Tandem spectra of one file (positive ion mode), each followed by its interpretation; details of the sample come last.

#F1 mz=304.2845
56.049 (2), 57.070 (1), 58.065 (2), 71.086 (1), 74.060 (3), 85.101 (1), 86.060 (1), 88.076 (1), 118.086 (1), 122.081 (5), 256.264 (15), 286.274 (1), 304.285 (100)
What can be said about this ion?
Tentatively N,N-bis(2-hydroxyethyl)tridecan-1-amine oxide, CCCCCCCCCCCCC[N+]([O-])(CCO)CCO or a related isomer (C17H37NO3, [M+H]+).
Chance of each structure for C17H37NO3 [M+H]+: N,N-bis(2-hydroxyethyl)tridecan-1-amine oxide, CCCCCCCCCCCCC[N+]([O-])(CCO)CCO, p=0.56; not listed, p=0.44
Fragment ions: 304.285 C17H38NO3+ (precursor); 286.274 C17H36NO2+ loss of H2O; 256.264 C16H34NO+ loss of CH4O2; 122.081 C4H12NO3+; 118.086 C5H12NO2+; 88.076 C4H10NO+; 85.101 C6H13+; 74.060 C3H8NO+; 71.086 C5H11+; 58.065 C3H8N+; 57.070 C4H9+; 56.049 C3H6N+

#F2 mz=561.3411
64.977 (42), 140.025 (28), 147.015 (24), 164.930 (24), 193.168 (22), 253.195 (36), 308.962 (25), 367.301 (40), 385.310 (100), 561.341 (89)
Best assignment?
Tentative composition C32H49O8+.
Fragment ions: 561.341 C32H49O8+ (precursor); 385.310 C26H41O2+; 367.301 C26H39O+; 253.195 C19H25+

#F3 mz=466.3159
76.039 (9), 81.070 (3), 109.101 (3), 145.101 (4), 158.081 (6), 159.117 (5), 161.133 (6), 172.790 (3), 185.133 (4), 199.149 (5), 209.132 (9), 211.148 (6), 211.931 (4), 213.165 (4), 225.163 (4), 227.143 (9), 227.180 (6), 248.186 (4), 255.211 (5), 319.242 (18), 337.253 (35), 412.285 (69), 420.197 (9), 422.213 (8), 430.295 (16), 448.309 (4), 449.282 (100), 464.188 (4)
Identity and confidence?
Tentatively glycocholic acid, CC(CCC(=O)NCC(=O)O)C1CCC2C3C(O)CC4CC(O)CCC4(C)C3CC(O)C12C (C26H43NO6, [M+H]+).
Chance of each structure for C26H43NO6 [M+H]+: glycocholic acid, CC(CCC(=O)NCC(=O)O)C1CCC2C3C(O)CC4CC(O)CCC4(C)C3CC(O)C12C, p=0.67; CC(CCC(=O)NCC(=O)O)C1CCC2C3(O)CCC4CC(O)CCC4(C)C3CC(O)C12C, p=0.06; not listed, p=0.27
Fragment ions: 430.295 C26H40NO4+ loss of 2 H2O; 412.285 C26H38NO3+ loss of 3 H2O; 337.253 C24H33O+; 319.242 C24H31+; 255.211 C19H27+; 227.180 C17H23+; 227.143 C16H19O+; 213.165 C16H21+; 211.148 C16H19+; 209.132 C16H17+; 199.149 C15H19+; 161.133 C12H17+; 159.117 C12H15+; 158.081 C7H12NO3+; 145.101 C11H13+; 76.039 C2H6NO2+

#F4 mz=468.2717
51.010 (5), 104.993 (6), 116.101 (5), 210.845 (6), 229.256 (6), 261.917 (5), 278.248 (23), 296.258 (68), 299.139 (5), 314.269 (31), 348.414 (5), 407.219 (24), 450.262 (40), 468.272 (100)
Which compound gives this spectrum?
Neutral losses: H2O to 450.262. Formula candidates: C21H43NO8P+ 0.73; C26H39NNaO5+ 0.22. The first would be C21H42NO8P as [M+H]+. Assuming C21H43NO8P+: fragments: 450.262 C21H41NO7P+, 407.219 C19H36O7P+, 314.269 C18H36NO3+, 296.258 C18H34NO2+, 278.248 C18H32NO+.

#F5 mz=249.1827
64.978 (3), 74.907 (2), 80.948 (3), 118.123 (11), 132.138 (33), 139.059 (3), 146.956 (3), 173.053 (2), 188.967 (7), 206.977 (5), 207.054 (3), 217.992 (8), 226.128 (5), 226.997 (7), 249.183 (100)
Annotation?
Small ions: 132.138 C7H18NO+, 118.123 C6H16NO+.

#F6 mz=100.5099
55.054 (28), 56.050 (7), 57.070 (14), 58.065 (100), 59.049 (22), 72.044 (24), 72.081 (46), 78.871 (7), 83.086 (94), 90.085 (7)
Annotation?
Not annotated.

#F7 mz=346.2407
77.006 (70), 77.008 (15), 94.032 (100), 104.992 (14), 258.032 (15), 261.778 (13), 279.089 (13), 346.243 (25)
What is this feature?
Tentative composition C18H36NO3S+. Another ion of the same compound would help confirm this.
Fragment ions: 346.243 C18H36NO3S+ (precursor); 94.032 C2H8NOS+; 77.006 C2H5OS+

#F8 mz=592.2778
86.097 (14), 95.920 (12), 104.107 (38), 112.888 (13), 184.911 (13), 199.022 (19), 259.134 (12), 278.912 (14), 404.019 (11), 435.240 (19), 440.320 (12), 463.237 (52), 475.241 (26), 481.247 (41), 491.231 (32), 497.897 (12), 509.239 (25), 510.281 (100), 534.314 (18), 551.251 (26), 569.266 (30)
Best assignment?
Neutral losses: C5H7NO3 to 463.237. Small ions: 104.107 C5H14NO+, 86.097 C5H12N+.

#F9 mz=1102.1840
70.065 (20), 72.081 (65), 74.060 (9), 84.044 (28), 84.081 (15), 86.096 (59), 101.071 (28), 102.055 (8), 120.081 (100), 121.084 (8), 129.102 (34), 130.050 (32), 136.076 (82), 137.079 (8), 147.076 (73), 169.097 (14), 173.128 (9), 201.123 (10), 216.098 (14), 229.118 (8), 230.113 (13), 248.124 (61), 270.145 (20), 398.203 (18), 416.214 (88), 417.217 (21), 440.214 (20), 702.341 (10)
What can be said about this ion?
Small ions: 173.128 C8H17N2O2+, 169.097 C8H13N2O2+, 147.076 C5H11N2O3+, 136.076 C8H10NO+, 130.050 C5H8NO3+, 129.102 C6H13N2O+, 120.081 C8H10N+, 102.055 C4H8NO2+, 101.071 C4H9N2O+, 86.096 C5H12N+, 84.081 C5H10N+, 84.044 C4H6NO+, 74.060 C3H8NO+, 72.081 C4H10N+, 70.065 C4H8N+.

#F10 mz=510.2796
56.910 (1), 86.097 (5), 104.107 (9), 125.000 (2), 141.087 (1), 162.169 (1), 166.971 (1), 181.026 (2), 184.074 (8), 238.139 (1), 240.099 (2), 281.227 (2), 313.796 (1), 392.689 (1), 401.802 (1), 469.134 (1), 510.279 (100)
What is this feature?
Small ions: 104.107 C5H14NO+, 86.097 C5H12N+.

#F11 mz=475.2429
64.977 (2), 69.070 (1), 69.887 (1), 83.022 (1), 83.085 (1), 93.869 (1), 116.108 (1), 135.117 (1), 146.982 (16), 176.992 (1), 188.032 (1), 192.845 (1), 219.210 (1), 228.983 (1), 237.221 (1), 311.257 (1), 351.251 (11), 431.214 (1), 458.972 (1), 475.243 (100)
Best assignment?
Small ions: 135.117 C10H15+, 83.085 C6H11+, 69.070 C5H9+.

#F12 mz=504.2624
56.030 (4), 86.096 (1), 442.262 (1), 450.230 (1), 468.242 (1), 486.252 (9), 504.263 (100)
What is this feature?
Neutral losses: H2O to 486.252, 2 H2O to 468.242. Small ions: 86.096 C5H12N+.

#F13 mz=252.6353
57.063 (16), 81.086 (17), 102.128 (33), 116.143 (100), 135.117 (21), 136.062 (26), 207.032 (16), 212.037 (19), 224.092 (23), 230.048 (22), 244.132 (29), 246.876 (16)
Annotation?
No annotation.

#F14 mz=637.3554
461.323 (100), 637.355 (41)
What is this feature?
Tentative composition C32H54NaO11+. Class: Steroids and steroid derivatives.
Fragment ions: 637.355 C32H54NaO11+ (precursor); 461.323 C26H46NaO5+

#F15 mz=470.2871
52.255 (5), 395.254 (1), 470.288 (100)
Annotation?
The ion is C26H41NNaO5+. Another ion of the same compound would help confirm this.

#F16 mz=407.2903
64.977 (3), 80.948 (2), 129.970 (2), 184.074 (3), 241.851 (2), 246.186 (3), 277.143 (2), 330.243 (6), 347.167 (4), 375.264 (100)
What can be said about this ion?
Tentative composition C26H40NaO2+. Another ion of the same compound would help confirm this.

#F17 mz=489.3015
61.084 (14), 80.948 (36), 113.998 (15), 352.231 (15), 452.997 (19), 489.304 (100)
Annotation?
The ion is C26H43NNaO6+. What was isolated is the M+1 isotope of that ion.

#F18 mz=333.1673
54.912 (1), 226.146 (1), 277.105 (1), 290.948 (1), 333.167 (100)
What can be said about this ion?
Tentative composition C17H26NaO5+.

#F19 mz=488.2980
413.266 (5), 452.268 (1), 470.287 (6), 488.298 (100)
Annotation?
[M+Na]+ of C26H43NO6; probably glycocholic acid, CC(CCC(=O)NCC(=O)O)C1CCC2C3C(O)CC4CC(O)CCC4(C)C3CC(O)C12C or a near isomer. Class: Steroids and steroid derivatives.
Chance of each structure for C26H43NO6 [M+Na]+: glycocholic acid, CC(CCC(=O)NCC(=O)O)C1CCC2C3C(O)CC4CC(O)CCC4(C)C3CC(O)C12C, p=0.38; CC(CCC(=O)NCC(=O)O)C1CCC2C3CC(O)C4CC(O)CCC4(C)C3CC(O)C12C, p=0.11; CC(CCC(=O)NCC(=O)O)C1CCC2C3(O)CCC4CC(O)CCC4(C)C3CC(O)C12C, p=0.05; not listed, p=0.46
Fragment ions: 488.298 C26H43NNaO6+ (precursor); 470.287 C26H41NNaO5+ loss of H2O; 413.266 C24H38NaO4+ loss of C2H5NO2
